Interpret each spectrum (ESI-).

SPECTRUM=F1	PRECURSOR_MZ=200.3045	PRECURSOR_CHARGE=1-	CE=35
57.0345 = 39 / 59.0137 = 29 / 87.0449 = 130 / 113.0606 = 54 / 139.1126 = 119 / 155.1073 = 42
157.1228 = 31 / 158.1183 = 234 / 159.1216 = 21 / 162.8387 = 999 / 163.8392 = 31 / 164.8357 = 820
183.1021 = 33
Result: Not annotated. Retention time: 8.2 min.

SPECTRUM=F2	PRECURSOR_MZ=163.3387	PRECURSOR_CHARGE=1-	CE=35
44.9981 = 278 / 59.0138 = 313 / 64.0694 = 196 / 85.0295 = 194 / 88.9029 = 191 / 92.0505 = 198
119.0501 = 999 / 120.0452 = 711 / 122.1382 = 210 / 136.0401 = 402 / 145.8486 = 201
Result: Unassigned. Retention time: 8.2 min.

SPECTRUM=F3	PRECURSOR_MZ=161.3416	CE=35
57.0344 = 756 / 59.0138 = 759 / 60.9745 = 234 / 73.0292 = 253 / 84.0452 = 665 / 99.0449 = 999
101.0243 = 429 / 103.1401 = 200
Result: Unassigned. Retention time: 8.2 min.

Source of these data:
Instrument: Thermo Orbitrap Exploris 480
Study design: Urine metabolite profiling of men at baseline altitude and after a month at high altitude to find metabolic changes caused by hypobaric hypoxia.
Run type: pooled QC
Sample: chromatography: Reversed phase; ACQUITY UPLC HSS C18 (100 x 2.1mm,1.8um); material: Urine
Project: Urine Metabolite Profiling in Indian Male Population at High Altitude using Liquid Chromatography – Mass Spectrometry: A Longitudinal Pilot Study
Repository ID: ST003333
